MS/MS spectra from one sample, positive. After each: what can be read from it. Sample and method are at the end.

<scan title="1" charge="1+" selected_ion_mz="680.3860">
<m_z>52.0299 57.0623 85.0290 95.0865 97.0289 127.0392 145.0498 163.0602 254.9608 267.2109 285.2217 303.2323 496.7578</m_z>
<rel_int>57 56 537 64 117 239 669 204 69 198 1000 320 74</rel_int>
<annotation>"" "" "C4H5O2+" "C7H11+" "C5H5O2+" "C6H7O3+" "C6H9O4+" "C6H11O5+" "" "C20H27+" "C20H29O+" "C20H31O2+" ""</annotation>
</scan>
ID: C32H58NO14+; most likely C32H54O14 as [M+NH4]+. No structure assigned. Class: Prenol lipids. Eluted at 215 s.

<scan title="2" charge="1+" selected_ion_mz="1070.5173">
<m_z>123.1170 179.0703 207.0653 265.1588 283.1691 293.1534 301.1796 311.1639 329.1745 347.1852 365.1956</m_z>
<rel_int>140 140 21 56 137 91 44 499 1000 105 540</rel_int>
<annotation>"C9H15+" "C10H11O3+" "" "C19H21O+" "C19H23O2+" "C20H21O2+" "C19H25O3+" "C20H23O3+" "C20H25O4+" "C20H27O5+" "C20H29O6+"</annotation>
</scan>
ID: Best ion formula, uncertain: C52H80NO22+. This ion alone may not settle the call. Eluted at 297 s.

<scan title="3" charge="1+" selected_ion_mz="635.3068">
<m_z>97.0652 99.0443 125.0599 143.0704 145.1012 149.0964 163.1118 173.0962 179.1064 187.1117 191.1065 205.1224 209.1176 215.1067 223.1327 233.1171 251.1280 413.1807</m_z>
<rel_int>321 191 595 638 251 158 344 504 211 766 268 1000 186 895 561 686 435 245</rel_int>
<annotation>"C6H9O+" "C5H7O2+" "C7H9O2+" "C7H11O3+" "C11H13+" "C10H13O+" "C11H15O+" "C12H13O+" "C11H15O2+" "C13H15O+" "C12H15O2+" "C13H17O2+" "C12H17O3+" "C14H15O2+" "C13H19O3+" "C14H17O3+" "C14H19O4+" "C20H29O9+"</annotation>
</scan>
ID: Best ion formula, uncertain: C33H47O12+. Eluted at 316 s.

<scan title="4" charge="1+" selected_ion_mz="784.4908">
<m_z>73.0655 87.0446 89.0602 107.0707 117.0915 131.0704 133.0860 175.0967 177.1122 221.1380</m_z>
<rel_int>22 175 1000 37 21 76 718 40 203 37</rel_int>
<annotation>"" "C4H7O2+" "C4H9O2+ from *CCOCCO" "" "" "C6H11O3+" "C6H13O3+ from *CCOCCOCCO" "" "C8H17O4+ from *CCOCCOCCOCCO" ""</annotation>
</scan>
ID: Likely HO-PEG17-OH, OCCOCCOCCOCCOCCOCCOCCOCCOCCOCCOCCOCCOCCOCCOCCOCCOCCO (C34H70O18, [M+NH4]+). Class: Organooxygen compounds. Eluted at 275 s.
Possible structures for C34H70O18 [M+NH4]+ (probability): HO-PEG17-OH, OCCOCCOCCOCCOCCOCCOCCOCCOCCOCCOCCOCCOCCOCCOCCOCCOCCO, p=0.87 | not listed, p=0.13

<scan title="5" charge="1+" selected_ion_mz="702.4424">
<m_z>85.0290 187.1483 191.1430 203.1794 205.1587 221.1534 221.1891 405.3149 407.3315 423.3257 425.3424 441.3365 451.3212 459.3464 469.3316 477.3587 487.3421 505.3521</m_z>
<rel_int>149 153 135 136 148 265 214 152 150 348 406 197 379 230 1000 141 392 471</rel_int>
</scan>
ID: C36H64NO12+; most likely C36H60O12 as [M+NH4]+. No structure assigned. Eluted at 315 s.

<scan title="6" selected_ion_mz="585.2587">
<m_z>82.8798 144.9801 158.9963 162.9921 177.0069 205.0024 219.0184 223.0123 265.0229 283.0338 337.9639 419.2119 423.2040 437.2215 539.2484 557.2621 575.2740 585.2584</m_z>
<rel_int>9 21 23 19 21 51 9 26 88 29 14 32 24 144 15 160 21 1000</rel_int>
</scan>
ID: Best ion formula, uncertain: C24H42NO15+. What was isolated is the M+1 isotope of that ion. Eluted at 230 s.

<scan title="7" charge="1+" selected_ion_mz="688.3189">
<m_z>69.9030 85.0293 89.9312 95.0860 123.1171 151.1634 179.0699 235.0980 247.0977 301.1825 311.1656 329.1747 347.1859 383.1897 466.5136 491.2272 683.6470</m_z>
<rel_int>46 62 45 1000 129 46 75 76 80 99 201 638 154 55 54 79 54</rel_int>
<annotation>"" "C4H5O2+" "" "C7H11+" "C9H15+" "" "C10H11O3+" "" "C14H15O4+" "" "C20H23O3+" "C20H25O4+" "C20H27O5+" "" "" "C26H35O9+" ""</annotation>
</scan>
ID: Best ion formula, uncertain: C32H50NO15+. Eluted at 223 s.
Possible structures for C32H46O15 [M+NH4]+ (probability): CC1(C)CCCC2(C)c3c(c(OC4OC(CO)C(O)C(O)C4O)c(CO)c4c3C(OC3OC(CO)C(O)C(O)C3O)OC4=O)CCC12, p=0.11 | not listed, p=0.89

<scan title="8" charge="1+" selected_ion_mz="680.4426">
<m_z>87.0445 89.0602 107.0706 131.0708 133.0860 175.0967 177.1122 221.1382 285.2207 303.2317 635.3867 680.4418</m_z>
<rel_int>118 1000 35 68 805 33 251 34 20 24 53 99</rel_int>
<annotation>"C4H7O2+" "C4H9O2+" "" "C6H11O3+" "C6H13O3+" "" "C8H17O4+" "" "" "" "C28H59O15+ loss of C2H7N" "C30H66NO15+ precursor"</annotation>
</scan>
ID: C30H66NO15+; most likely C30H62O15 as [M+NH4]+. No structure assigned. Class: Organooxygen compounds. Eluted at 263 s.
Possible structures for C30H62O15 [M+NH4]+ (probability): CCOCCOCCOCCOCCOCCOCCOCCOCCOCCOCCOCCOCCOCCOCCO, p=0.43 | OCCOCCOCCOCCOCCOCCOCCCCOCCOCCOCCOCCOCCOCCOCCO, p=0.17 | not listed, p=0.40

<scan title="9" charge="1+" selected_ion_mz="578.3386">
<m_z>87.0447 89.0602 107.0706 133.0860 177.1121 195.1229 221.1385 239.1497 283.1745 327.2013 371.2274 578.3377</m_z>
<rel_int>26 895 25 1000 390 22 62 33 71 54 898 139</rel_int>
<annotation>"" "C4H9O2+" "" "C6H13O3+" "C8H17O4+" "" "C10H21O5+" "" "C12H27O7+" "C14H31O8+" "C16H35O9+" "C24H52NO14+ precursor"</annotation>
</scan>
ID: Best ion formula, uncertain: C24H52NO14+. Class: Organooxygen compounds. Eluted at 211 s.

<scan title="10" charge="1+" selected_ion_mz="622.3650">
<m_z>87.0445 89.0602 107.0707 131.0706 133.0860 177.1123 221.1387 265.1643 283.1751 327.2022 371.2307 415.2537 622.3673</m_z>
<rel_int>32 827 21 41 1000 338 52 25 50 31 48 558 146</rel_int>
<annotation>"" "C4H9O2+" "" "C6H11O3+" "C6H13O3+" "C8H17O4+" "C10H21O5+" "" "C12H27O7+" "" "" "C18H39O10+" "C26H56NO15+ precursor"</annotation>
</scan>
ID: C26H56NO15+; most likely C26H52O15 as [M+NH4]+. No structure assigned. Class: Organooxygen compounds. Eluted at 220 s.
Possible structures for C26H52O15 [M+NH4]+ (probability): CC1OC(OCCOCCOCCOCCOCCOCCOCCOCCOCCOCCO)C(O)C(O)C1O (in silico), p=0.10 | OCCOCCOCCOCCOCCOCCOCCOCCOCCOCCOC1CC(O)C(O)C(CO)O1 (in silico), p=0.03 | not listed, p=0.87

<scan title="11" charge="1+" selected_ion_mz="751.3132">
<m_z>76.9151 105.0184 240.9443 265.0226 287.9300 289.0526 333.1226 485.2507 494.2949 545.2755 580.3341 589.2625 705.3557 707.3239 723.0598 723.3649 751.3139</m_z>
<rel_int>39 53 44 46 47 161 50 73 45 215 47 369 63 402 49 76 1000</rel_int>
<annotation>"" "C3H5O4+" "C2H2NaO12+" "" "" "C9H14NaO9+" "" "C26H38NaO7+" "" "C30H41O9+" "" "C29H42NaO11+" "" "C34H52NaO14+ loss of CO2" "" "" "C35H52NaO16+ precursor"</annotation>
</scan>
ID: C35H52NaO16+; most likely C35H52O16 as [M+Na]+. No structure assigned. Class: Prenol lipids. This ion alone may not settle the call. Eluted at 327 s.

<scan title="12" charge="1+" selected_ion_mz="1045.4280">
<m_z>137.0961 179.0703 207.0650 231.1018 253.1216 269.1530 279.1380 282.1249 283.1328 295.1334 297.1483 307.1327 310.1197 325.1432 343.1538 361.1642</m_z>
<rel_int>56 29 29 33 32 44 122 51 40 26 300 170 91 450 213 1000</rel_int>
<annotation>"C9H13O+" "" "" "" "" "C18H21O2+" "C19H19O2+" "" "C18H19O3+" "" "C19H21O3+" "C20H19O3+" "" "C20H21O4+" "C20H23O5+" "C20H25O6+"</annotation>
</scan>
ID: Best ion formula, uncertain: C52H69O22+. Eluted at 288 s.

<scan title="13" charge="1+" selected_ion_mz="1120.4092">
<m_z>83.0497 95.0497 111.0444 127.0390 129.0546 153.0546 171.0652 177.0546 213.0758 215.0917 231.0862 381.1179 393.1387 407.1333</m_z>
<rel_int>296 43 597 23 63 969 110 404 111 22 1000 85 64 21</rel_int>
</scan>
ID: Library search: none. Formula: undetermined. Small ions: 153.0546 C8H9O3+, 129.0546 C6H9O3+, 111.0444 C6H7O2+, 83.0497 C5H7O+. Eluted at 318 s.

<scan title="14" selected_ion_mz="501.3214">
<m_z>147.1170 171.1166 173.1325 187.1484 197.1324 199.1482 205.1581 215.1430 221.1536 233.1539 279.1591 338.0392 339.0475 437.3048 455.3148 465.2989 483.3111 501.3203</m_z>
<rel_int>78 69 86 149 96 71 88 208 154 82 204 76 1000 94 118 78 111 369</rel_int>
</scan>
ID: C30H45O6+; most likely C30H44O6 as [M+H]+. No structure assigned. Eluted at 264 s.

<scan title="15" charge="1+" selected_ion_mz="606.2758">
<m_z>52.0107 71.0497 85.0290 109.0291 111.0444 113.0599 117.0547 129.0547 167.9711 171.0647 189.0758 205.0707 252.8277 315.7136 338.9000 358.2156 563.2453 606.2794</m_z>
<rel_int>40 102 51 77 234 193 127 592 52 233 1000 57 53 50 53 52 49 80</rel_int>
<annotation>"" "C4H7O+" "C4H5O2+" "C6H5O2+" "C6H7O2+" "C6H9O2+" "C5H9O3+" "C6H9O3+" "" "C8H11O4+" "C8H13O5+" "C8H13O6+" "" "" "" "" "" "C27H44NO14+ precursor"</annotation>
</scan>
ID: Best ion formula, uncertain: C27H44NO14+. Eluted at 284 s.

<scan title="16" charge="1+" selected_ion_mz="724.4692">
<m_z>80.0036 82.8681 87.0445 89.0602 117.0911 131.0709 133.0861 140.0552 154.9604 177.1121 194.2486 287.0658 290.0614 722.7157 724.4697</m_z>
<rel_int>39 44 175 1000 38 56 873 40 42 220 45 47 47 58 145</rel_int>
<annotation>"" "" "C4H7O2+" "C4H9O2+" "" "C6H11O3+" "C6H13O3+" "" "" "C8H17O4+" "" "" "" "" "C32H70NO16+ precursor"</annotation>
</scan>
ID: Best ion formula, uncertain: C32H70NO16+. Eluted at 268 s.
Possible structures for C32H66O16 [M+NH4]+ (probability): OCCOCCOCCOCCOCCOCCOCCOCCCCOCCOCCOCCOCCOCCOCCOCCO (in silico), p=0.11 | CCOCCOCCOCCOCCOCCOCCOCCOCCOCCOCCOCCOCCOCCOCCOCCO, p=0.04 | not listed, p=0.85

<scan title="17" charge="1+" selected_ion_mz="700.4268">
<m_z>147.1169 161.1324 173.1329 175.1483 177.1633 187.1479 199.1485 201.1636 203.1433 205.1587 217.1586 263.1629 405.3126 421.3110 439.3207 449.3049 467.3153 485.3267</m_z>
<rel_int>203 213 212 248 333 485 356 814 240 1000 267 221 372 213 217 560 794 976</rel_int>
<annotation>"C11H15+" "C12H17+" "C13H17+" "C13H19+" "C13H21+" "C14H19+" "C15H19+" "C15H21+" "C14H19O+" "C14H21O+" "C15H21O+" "" "" "" "" "" "" ""</annotation>
</scan>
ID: [M+NH4]+ of C36H58O12; probably CC1(C)CCC2(C(=O)OC3OC(CO)C(O)C(O)C3O)CCC3(C)C(=CCC4C5(C)CC(O)C(O)C(C)(CO)C5C(O)CC43C)C2C1O or a near isomer. Class: Prenol lipids. Eluted at 267 s.
Possible structures for C36H58O12 [M+NH4]+ (probability): CC1(C)CCC2(C(=O)OC3OC(CO)C(O)C(O)C3O)CCC3(C)C(=CCC4C5(C)CC(O)C(O)C(C)(CO)C5C(O)CC43C)C2C1O, p=0.30 | CC1CCC2(C(=O)OOC3OC(CO)C(O)C(O)C3O)CCC3(C)C(=CCC4C5(C)CC(O)C(O)C(C)(CO)C5CCC43C)C2C1(C)O, p=0.07 | CC1CCC2(C(=O)OC3OC(CO)C(O)C(O)C3O)CCC3(C)C(=CCC4C5(C)CC(O)C(O)C(CO)(CO)C5CCC43C)C2C1(C)O, p=0.05 | CC1CCC2(C(=O)OC3OC(CO)C(O)C(O)C3O)CCC3(C)C(=CCC4C5(C)CC(O)C(O)C(C)(CO)C5CC(O)C43C)C2C1(C)O, p=0.04 | CC1(O)C(CO)CCC2(C(=O)OC3OC(CO)C(O)C(O)C3O)CCC3(C)C(=CCC4C5(C)CC(O)C(O)C(C)(CO)C5CCC43C)C21, p=0.03 | not listed, p=0.51

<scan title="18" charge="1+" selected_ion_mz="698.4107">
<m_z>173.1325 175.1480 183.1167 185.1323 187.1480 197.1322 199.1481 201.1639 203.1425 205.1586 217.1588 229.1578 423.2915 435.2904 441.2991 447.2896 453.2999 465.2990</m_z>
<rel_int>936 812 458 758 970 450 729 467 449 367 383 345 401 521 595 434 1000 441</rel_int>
<annotation>"C13H17+" "C13H19+" "C14H15+" "C14H17+" "C14H19+" "C15H17+" "C15H19+" "C15H21+" "C14H19O+" "C14H21O+" "C15H21O+" "" "" "" "C28H41O4+" "" "" ""</annotation>
</scan>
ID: C36H60NO12+; most likely C36H56O12 as [M+NH4]+. No structure assigned. Eluted at 259 s.

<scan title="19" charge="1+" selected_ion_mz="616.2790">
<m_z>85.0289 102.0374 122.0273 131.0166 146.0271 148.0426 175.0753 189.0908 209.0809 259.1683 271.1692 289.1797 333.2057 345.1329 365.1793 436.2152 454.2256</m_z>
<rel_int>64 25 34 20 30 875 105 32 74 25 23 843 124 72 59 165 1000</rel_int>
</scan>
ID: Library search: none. Formula: undetermined. Losses from the precursor: C6H10O5 to 454.2256, C6H12O6 to 436.2152. Small ions: 85.0289 C4H5O2+. Eluted at 258 s.

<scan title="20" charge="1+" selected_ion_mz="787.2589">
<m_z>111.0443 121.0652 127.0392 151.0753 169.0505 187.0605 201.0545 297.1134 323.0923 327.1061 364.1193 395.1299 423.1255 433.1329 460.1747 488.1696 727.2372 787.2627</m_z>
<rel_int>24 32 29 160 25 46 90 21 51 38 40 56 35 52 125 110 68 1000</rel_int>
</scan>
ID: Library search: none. Formula: undetermined. Losses from the precursor: C2H4O2 to 727.2372. Small ions: 127.0392 C6H7O3+, 121.0652 C8H9O+, 111.0443 C6H7O2+. Eluted at 299 s.

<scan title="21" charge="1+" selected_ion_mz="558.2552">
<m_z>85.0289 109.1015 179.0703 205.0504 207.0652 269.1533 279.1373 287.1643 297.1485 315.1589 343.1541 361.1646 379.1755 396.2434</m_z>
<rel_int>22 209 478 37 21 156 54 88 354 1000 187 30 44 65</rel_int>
<annotation>"" "C8H13+" "C10H11O3+" "" "" "C18H21O2+" "C19H19O2+" "C18H23O3+" "C19H21O3+" "C19H23O4+" "" "" "C20H27O7+" ""</annotation>
</scan>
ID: C26H40NO12+; most likely C26H36O12 as [M+NH4]+. No structure assigned. Eluted at 289 s.

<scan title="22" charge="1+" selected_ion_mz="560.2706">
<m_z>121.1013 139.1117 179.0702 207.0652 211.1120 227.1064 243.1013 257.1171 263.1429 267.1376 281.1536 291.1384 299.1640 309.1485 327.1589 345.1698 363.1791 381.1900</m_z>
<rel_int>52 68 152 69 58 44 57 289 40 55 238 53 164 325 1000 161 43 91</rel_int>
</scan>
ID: C26H42NO12+; most likely C26H38O12 as [M+NH4]+. No structure assigned. Much of the strong signal is not assigned to this ion. Eluted at 255 s.

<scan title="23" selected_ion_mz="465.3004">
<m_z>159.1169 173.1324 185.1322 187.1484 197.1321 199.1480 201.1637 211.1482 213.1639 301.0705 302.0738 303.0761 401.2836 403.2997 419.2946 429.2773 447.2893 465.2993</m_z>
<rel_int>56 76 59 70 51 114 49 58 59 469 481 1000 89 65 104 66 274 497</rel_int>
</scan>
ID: Best ion formula, uncertain: C30H41O4+. Much of the strong signal is not assigned to this ion. Eluted at 283 s.

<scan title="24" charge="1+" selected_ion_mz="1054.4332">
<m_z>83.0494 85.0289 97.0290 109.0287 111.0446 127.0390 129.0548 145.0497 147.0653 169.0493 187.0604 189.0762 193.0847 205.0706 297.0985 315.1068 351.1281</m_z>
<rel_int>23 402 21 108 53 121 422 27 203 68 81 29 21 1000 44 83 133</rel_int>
<annotation>"" "C4H5O2+" "" "C6H5O2+" "C6H7O2+" "C6H7O3+" "C6H9O3+" "" "C6H11O4+" "C8H9O4+" "C8H11O5+" "" "" "C8H13O6+" "" "C14H19O8+" "C14H23O10+"</annotation>
</scan>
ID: C46H72NO26+; most likely C23H34O13 as [2M+NH4]+. No structure assigned. This ion alone may not settle the call. Eluted at 262 s.

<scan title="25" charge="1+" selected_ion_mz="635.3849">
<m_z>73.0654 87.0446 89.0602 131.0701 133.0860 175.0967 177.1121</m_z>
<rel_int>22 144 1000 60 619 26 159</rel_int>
<annotation>"" "C4H7O2+" "C4H9O2+ from *CCOCCO" "C6H11O3+" "C6H13O3+ from *CCOCCOCCO" "" "C8H17O4+ from *CCOCCOCCOCCO"</annotation>
</scan>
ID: Likely HO-PEG14-OH, OCCOCCOCCOCCOCCOCCOCCOCCOCCOCCOCCOCCOCCOCCO (C28H58O15, [M+H]+). Class: Organooxygen compounds. Eluted at 264 s.
Possible structures for C28H58O15 [M+H]+ (probability): HO-PEG14-OH, OCCOCCOCCOCCOCCOCCOCCOCCOCCOCCOCCOCCOCCOCCO, p=0.83 | not listed, p=0.17

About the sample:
Sample origin: Plectranthus barbatus
Acquired on: Orbitrap Fusion
Setting: botanical garden, adult live plants
Material: leaf
Project: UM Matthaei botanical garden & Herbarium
